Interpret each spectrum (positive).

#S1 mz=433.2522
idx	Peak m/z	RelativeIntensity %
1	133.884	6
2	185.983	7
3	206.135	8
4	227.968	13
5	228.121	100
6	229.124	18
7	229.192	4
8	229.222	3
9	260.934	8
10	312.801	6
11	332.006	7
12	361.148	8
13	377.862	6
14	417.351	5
Likely formula C9H19NO4 ([2M+Na]+, ion C18H38N2NaO8+). This ion alone may not settle the call. It comes off at 47 s.

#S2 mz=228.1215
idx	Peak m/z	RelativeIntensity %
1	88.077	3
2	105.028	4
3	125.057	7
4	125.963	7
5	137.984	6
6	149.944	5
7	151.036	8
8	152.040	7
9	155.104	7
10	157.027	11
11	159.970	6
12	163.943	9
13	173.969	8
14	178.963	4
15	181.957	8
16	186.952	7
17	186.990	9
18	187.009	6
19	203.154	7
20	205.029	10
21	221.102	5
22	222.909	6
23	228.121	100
The ion is C9H19NNaO4+. This ion alone may not settle the call. It comes off at 50 s.

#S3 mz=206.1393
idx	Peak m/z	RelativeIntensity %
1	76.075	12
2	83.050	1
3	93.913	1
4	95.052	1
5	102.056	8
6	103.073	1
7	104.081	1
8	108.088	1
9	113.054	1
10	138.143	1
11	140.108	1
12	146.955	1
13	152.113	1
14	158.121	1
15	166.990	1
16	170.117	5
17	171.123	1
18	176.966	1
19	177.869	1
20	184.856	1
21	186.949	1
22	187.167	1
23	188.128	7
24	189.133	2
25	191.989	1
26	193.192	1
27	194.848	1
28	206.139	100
Tentatively Dexpanthenol, CC(C)(CO)C(O)C(=O)NCCCO or a related isomer (C9H19NO4, [M+H]+). This scan alone may not settle the call. It comes off at 70 s.
Annotated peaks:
76.075 C3H10NO+ loss of C6H10O3
83.050 C5H7O+ loss of C4H13NO3
102.056 C4H8NO2+ loss of C5H12O2
140.108 C8H14NO+ loss of CH6O3
170.117 C9H16NO2+ loss of 2 H2O
188.128 C9H18NO3+ loss of H2O
206.139 C9H20NO4+ precursor
Candidates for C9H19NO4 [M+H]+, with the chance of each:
Dexpanthenol, CC(C)(CO)C(O)C(=O)NCCCO, p=0.28
not listed, p=0.72

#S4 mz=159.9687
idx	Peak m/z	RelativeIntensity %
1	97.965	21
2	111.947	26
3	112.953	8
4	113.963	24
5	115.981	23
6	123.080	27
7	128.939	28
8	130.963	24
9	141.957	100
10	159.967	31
Losses from the precursor: H2O to 141.957, CH2O2 to 113.963. Formula: undetermined. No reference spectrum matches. It comes off at 88 s.

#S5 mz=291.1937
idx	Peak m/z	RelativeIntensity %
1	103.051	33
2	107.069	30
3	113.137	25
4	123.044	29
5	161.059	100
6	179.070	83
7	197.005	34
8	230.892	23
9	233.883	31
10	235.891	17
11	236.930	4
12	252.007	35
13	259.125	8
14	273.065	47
Tentatively Octinoxate, CCCCC(CC)COC(=O)C=Cc1ccc(OC)cc1 or a related isomer (C18H26O3, [M+H]+). It comes off at 112 s.

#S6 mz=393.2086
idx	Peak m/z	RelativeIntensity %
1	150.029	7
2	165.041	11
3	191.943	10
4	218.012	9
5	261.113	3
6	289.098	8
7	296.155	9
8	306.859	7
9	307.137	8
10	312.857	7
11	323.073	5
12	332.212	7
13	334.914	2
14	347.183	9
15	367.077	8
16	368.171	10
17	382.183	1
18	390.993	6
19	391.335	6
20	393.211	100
Ion formula probably C16H34NaO9+. This ion alone may not settle the call. It comes off at 148 s.

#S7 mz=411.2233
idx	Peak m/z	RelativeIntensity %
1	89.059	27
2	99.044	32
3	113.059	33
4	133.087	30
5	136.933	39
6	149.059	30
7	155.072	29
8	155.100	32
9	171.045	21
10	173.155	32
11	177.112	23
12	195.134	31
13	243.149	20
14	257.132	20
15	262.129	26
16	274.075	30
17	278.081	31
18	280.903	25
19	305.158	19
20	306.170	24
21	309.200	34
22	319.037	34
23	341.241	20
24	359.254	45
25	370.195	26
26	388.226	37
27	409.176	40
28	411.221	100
Fragments with one fitting formula: 173.155 C10H21O2+, 89.059 C4H9O2+. Commonly read as 89.059 (polyethylene glycol unit), though other structures fit. Formula: undetermined. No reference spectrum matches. It comes off at 149 s.

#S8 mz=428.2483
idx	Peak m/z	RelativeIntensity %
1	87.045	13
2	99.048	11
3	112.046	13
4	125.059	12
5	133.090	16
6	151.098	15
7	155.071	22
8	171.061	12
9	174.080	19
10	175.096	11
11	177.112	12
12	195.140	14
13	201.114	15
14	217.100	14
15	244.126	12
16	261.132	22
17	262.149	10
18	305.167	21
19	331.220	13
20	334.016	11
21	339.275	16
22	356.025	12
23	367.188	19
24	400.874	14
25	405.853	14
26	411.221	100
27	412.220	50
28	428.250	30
Losses from the precursor: NH3 to 411.221. Fragments with one fitting formula: 87.045 C4H7O2+. Formula: undetermined. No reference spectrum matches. It comes off at 150 s.

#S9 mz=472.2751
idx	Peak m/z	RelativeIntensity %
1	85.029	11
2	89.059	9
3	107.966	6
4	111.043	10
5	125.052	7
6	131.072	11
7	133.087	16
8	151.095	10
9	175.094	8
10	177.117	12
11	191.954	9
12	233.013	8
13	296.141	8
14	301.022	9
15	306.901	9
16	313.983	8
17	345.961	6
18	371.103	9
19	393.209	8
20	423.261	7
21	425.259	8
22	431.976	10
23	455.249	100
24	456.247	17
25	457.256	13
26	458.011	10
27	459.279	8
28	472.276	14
Losses from the precursor: NH3 to 455.249. Tentative formulas, best first: C20H42NO11+ 0.62. If right, neutral C20H38O11, [M+NH4]+. Assuming C20H42NO11+: fragments: 456.247 C19H38NO11+, 455.249 C20H39O11+, 393.209 C18H33O9+, 233.013 C4H9O11+, 151.095 C6H15O4+, 133.087 C6H13O3+, 131.072 C6H11O3+, 111.043 C6H7O2+, 89.059 C4H9O2+, 85.029 C4H5O2+. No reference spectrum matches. It comes off at 156 s.

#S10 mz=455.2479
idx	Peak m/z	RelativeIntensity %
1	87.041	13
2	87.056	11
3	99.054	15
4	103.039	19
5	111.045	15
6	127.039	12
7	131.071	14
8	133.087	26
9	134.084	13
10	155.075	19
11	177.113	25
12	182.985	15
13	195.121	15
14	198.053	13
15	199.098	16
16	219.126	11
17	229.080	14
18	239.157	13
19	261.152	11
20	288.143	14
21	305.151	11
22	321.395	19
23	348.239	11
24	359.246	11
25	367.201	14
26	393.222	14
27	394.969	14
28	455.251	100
Fragments with one fitting formula: 103.039 C4H7O3+, 87.056 C3H7N2O+. Formula: undetermined. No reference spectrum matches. It comes off at 157 s.

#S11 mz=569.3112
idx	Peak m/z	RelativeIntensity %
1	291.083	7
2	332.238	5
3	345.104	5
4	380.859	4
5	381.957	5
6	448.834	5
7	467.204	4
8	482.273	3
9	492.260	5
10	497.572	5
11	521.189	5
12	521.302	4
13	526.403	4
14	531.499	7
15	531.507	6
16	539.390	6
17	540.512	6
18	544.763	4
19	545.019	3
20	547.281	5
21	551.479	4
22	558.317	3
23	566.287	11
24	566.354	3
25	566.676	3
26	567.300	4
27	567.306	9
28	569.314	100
Ion formula probably C24H50NaO13+. This ion alone may not settle the call. It comes off at 159 s.

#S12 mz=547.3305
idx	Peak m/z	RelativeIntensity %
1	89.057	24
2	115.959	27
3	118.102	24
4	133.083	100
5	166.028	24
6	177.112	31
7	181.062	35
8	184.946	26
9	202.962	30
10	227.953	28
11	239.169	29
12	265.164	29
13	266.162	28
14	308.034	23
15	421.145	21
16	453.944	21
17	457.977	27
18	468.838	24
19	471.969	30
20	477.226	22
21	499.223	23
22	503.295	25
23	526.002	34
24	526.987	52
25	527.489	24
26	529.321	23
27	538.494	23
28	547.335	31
Ion formula probably C24H51O13+. This scan alone may not settle the call. Much of the strong signal is not assigned to this ion. It comes off at 159 s.

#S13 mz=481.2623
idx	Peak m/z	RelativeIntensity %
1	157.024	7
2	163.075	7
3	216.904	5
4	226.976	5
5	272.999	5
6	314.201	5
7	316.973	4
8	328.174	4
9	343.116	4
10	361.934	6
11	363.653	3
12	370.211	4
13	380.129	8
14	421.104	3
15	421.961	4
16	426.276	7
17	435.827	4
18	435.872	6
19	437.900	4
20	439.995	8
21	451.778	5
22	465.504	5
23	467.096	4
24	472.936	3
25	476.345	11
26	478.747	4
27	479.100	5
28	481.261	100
The ion is C20H42NaO11+. This ion alone may not settle the call. It comes off at 161 s.

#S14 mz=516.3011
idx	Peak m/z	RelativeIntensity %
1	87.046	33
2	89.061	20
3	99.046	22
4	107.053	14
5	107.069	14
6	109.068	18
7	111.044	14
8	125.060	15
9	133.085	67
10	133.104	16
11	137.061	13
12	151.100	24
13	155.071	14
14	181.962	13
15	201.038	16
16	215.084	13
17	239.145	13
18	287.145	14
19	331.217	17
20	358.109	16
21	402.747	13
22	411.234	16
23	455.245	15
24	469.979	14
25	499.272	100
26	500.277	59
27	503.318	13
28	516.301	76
Ion formula probably C22H46NO12+. This scan alone may not settle the call. It comes off at 162 s.
Annotated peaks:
89.061 C4H9O2+
107.069 C4H11O3+
111.044 C6H7O2+
125.060 C7H9O2+
133.085 C6H13O3+
155.071 C8H11O3+
201.038 C8H9O6+
215.084 C17H11+
239.145 C17H19O+
455.245 C20H39O11+ loss of C2H7NO
499.272 C22H43O12+ loss of NH3
516.301 C22H46NO12+ precursor

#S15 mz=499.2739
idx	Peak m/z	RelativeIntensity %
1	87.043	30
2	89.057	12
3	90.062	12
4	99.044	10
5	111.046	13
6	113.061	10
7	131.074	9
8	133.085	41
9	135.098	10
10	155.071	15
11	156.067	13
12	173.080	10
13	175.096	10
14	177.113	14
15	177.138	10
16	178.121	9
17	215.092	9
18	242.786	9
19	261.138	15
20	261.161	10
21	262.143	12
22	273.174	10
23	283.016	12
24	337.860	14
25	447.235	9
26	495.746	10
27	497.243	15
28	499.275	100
Ion formula probably C22H43O12+. This ion alone may not settle the call. It comes off at 163 s.

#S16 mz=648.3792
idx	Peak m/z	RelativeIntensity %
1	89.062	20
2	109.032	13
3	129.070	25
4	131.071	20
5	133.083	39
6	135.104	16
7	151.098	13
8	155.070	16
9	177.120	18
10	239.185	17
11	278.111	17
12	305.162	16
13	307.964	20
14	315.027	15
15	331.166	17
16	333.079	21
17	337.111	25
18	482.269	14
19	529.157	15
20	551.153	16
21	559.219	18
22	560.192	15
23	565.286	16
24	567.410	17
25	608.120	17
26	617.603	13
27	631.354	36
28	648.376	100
Ion formula probably C28H58NO15+. The call may need more than this one scan. It comes off at 164 s.

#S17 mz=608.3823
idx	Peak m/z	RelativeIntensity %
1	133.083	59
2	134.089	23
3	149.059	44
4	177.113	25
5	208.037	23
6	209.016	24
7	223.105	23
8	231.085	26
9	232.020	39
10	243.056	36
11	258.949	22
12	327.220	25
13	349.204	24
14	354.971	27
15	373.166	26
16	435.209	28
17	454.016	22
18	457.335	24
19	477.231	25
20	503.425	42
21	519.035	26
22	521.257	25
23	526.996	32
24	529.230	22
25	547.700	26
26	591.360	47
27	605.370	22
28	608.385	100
Ion formula probably C26H58NO14+. This scan alone may not settle the call. It comes off at 165 s.

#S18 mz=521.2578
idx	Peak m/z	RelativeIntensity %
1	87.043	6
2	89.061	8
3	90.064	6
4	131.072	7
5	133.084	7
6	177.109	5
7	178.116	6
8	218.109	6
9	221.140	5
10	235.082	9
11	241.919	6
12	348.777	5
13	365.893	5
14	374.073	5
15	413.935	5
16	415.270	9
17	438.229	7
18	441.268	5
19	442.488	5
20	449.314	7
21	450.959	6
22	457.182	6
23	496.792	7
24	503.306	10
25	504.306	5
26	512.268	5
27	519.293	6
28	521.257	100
Ion formula probably C22H42NaO12+. This ion alone may not settle the call. It comes off at 165 s.

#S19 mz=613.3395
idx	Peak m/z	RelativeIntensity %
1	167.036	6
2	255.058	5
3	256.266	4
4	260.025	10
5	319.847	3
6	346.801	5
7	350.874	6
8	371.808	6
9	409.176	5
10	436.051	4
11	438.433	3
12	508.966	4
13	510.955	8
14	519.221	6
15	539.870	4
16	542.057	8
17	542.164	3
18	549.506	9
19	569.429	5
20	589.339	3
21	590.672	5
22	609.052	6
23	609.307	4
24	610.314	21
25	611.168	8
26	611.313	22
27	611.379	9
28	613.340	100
Ion formula probably C26H54NaO14+. This ion alone may not settle the call. It comes off at 166 s.

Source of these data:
Source given for the study: Homo sapiens
Instrument: maXis
Run details: material: personal beauty product; method: UPLC-Q-TOF maXis positive mode
Data set: Personal Beauty products used during T0 and T7-T9
